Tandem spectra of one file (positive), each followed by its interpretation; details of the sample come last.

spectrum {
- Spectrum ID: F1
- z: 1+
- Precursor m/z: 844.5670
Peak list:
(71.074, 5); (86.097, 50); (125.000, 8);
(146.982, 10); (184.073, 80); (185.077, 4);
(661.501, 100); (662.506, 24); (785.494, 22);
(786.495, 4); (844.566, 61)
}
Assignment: Precursor loses C3H9N to 785.494. Small ions: 86.097 C5H12N+. Elutes at 2.7 min.

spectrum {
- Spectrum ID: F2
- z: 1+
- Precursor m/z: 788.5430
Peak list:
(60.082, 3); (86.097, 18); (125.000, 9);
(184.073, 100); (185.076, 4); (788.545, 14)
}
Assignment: Likely the lipid PS 36:2 (C42H78NO10P, [M+H]+). (p = 0.85). Elutes at 2.7 min.
Peak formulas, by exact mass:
- 788.545: C42H79NO10P+ precursor
- 125.000: C2H6O4P+
- 86.097: C5H12N+

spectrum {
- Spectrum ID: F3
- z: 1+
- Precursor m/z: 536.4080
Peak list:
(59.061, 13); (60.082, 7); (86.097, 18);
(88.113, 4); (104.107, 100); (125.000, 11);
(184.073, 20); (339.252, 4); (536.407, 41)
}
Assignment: Likely the lipid LPC O-20:1 (C28H58NO6P, [M+H]+). (p = 0.86). Elutes at 2.7 min.
Peak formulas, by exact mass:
- 536.407: C28H59NO6P+ precursor
- 125.000: C2H6O4P+
- 104.107: C5H14NO+
- 88.113: C5H14N+
- 86.097: C5H12N+
- 60.082: C3H10N+

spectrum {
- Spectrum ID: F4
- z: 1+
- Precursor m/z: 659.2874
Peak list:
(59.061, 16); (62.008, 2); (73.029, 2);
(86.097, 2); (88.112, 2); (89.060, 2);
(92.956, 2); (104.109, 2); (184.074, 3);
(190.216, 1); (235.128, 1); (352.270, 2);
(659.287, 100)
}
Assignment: Small ions: 104.109 C5H14NO+, 89.060 C4H9O2+, 88.112 C5H14N+, 86.097 C5H12N+, 73.029 C3H5O2+, 59.061 C2H7N2+. Elutes at 2.6 min.

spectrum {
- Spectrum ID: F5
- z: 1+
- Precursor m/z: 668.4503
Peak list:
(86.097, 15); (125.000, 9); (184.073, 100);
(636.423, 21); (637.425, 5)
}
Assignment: Ion C33H67NO10P+, likely [M+H]+ of C33H66NO10P; structure open. (p = 0.87). Elutes at 2.6 min.
Peak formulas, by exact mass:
- 636.423: C32H63NO9P+ (CH4O lost)
- 125.000: C2H6O4P+
- 86.097: C5H12N+
Ranked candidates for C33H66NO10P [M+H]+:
- CCCCCCCCCCCCCCCCCC(=O)OCC(COP(=O)([O-])OCC[N+](C)(C)C)OC(=O)CCCC(OC)OC (in silico) (0.07)
- not listed (0.93)

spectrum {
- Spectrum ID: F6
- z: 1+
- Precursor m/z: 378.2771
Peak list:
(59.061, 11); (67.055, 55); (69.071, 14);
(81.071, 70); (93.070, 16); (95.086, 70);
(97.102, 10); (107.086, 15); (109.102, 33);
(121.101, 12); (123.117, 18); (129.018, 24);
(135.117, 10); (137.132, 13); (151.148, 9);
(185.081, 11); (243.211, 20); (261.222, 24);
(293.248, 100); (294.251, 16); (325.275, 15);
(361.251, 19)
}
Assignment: Precursor loses NH3 to 361.251. Tentative formulas, best first: C21H36N3O3+, score 0.60. If right, neutral C21H35N3O3, [M+H]+. If C21H36N3O3+: assigned ions: 361.251 C21H33N2O3+, 293.248 C19H33O2+, 261.222 C18H29O+, 243.211 C18H27+, 151.148 C11H19+, 137.132 C10H17+, 135.117 C10H15+, 123.117 C9H15+, 121.101 C9H13+, 109.102 C8H13+, 107.086 C8H11+, 97.102 C7H13+, 95.086 C7H11+, 93.070 C7H9+, 81.071 C6H9+, 69.071 C5H9+, 67.055 C5H7+, 59.061 C2H7N2+. Elutes at 2.6 min.

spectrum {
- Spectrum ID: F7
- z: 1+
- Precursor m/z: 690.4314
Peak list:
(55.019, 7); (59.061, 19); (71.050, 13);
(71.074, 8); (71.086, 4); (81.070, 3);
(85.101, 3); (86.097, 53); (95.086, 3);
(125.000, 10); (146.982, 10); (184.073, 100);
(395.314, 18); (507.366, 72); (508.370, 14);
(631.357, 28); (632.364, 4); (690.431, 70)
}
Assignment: Ion formula probably C33H66NNaO10P+. (p = 0.54). Elutes at 2.7 min.
Peak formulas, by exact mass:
- 690.431: C33H66NNaO10P+ precursor
- 631.357: C30H57NaO10P+ (C3H9N lost)
- 395.314: C22H44NaO4+
- 146.982: C2H5NaO4P+
- 86.097: C5H12N+
- 71.086: C5H11+
- 71.050: C4H7O+
- 55.019: C3H3O+

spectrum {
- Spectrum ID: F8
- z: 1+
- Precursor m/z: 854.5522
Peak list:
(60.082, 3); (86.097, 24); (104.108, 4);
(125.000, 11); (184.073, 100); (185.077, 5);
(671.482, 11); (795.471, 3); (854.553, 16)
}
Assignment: Tentatively the lipid PC 38:6;O3 (C46H80NO11P, [M+H]+). (p = 0.63). Elutes at 2.7 min.
Peak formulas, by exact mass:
- 854.553: C46H81NO11P+ precursor
- 671.482: C41H68O5P+
- 125.000: C2H6O4P+
- 86.097: C5H12N+

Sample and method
Species: Homo sapiens
Extract: chloroform/methanol (2:1)
Material: plasma
Study: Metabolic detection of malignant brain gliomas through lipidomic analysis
Keywords: Malignant brain gliomas, Lipidomics
